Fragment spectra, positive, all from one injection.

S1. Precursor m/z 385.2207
peak_list = {385.2221: (284, "C20H33O7+ precursor"), 189.1123: (237, "C9H17O4+"), 125.0960: 420, 109.1011: (285, "C8H13+"), 97.1012: (370, "C7H13+"), 95.0855: (1000, "C7H11+"), 93.0699: (157, "C7H9+"), 83.0856: (280, "C6H11+"), 81.0701: (197, "C6H9+"), 67.0546: (234, "C5H7+")}
-> Tentative composition C20H33O7+. This scan alone may not settle the call. Estimated probability 0.81. Eluted at 4.6 min.

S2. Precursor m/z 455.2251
peak_list = {455.2250: (1000, "C21H36NaO9+ precursor"), 267.1200: (221, "C12H20NaO5+"), 245.1382: (69, "C12H21O5+"), 211.0941: (305, "C9H16NaO4+"), 189.1120: (91, "C9H17O4+"), 171.1015: (19, "C9H15O3+"), 125.0961: 99, 107.0856: (21, "C8H11+"), 97.1012: (56, "C7H13+"), 83.0856: (32, "C6H11+")}
-> Tentative composition C21H36NaO9+. Eluted at 4.5 min.

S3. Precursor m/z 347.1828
peak_list = {347.1836: (1000, "C18H28NaO5+ precursor"), 233.0792: (54, "C11H14NaO4+"), 149.0965: (37, "C10H13O+"), 109.1012: (38, "C8H13+"), 109.0648: (42, "C7H9O+"), 107.0857: (36, "C8H11+"), 99.0440: (36, "C5H7O2+"), 95.0855: (42, "C7H11+"), 93.0699: (42, "C7H9+"), 81.0700: (49, "C6H9+")}
-> Tentative composition C18H28NaO5+. Estimated probability 0.66. Eluted at 4.5 min.

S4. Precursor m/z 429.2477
peak_list = {189.1121: (734, "C9H17O4+"), 149.0600: (665, "C9H9O2+"), 125.0961: 1000, 121.1013: (423, "C9H13+"), 107.0855: (577, "C8H11+"), 97.1012: (823, "C7H13+"), 95.0856: (368, "C7H11+"), 93.0698: (447, "C7H9+"), 83.0857: (338, "C6H11+"), 81.0701: (379, "C6H9+")}
-> C22H37O8+; most likely C22H36O8 as [M+H]+. No structure assigned. Estimated probability 0.79. Eluted at 4.5 min.

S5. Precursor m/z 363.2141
peak_list = {363.2153: (1000, "C21H31O5+ precursor"), 209.1174: (70, "C12H17O3+"), 193.0499: (72, "C10H9O4+"), 149.0230: (84, "C8H5O3+"), 125.0963: 71, 123.0802: 68, 107.0856: (90, "C8H11+"), 95.0854: (70, "C7H11+"), 93.0699: (71, "C7H9+"), 81.0699: (66, "C6H9+")}
-> Tentative composition C21H31O5+. Estimated probability 0.63. Eluted at 4.6 min.

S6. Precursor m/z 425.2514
peak_list = {425.2542: (1000, "C23H37O7+ precursor"), 227.1277: (593, "C12H19O4+"), 191.1064: (439, "C12H15O2+"), 181.1222: (428, "C11H17O2+"), 163.1117: (519, "C11H15O+"), 125.0960: 511, 111.0440: (396, "C6H7O2+"), 107.0853: (356, "C8H11+"), 97.1011: (377, "C7H13+"), 81.0700: (448, "C6H9+")}
-> Tentative composition C23H37O7+. Another ion of the same compound would help confirm this. Estimated probability 0.71. Eluted at 4.5 min.

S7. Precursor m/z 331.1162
peak_list = {331.1156: (1000, "C16H20NaO6+ precursor"), 175.0732: (97, "C9H12NaO2+"), 161.0962: (18, "C11H13O+"), 133.1012: (18, "C10H13+"), 132.0546: 65, 123.0805: 17, 123.0415: (34, "C5H8NaO2+"), 99.0440: (17, "C5H7O2+"), 95.0858: (22, "C7H11+"), 81.0700: (20, "C6H9+")}
-> Tentative composition C16H20NaO6+. Estimated probability 0.72. Eluted at 4.5 min.

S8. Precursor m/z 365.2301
peak_list = {365.2318: (1000, "C21H33O5+ precursor"), 149.0964: (142, "C10H13O+"), 123.0803: 139, 109.1010: (131, "C8H13+"), 107.0855: (174, "C8H11+"), 95.0856: (157, "C7H11+"), 95.0493: (127, "C6H7O+"), 93.0698: (141, "C7H9+"), 81.0700: (126, "C6H9+"), 71.0858: (130, "C5H11+")}
-> Tentative composition C21H33O5+. This scan alone may not settle the call. Estimated probability 0.81. Eluted at 4.5 min.

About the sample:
Acquired on: Q Exactive
Method: C18 RP-UHPLC Q Exactive positive
Run type: blank
Title: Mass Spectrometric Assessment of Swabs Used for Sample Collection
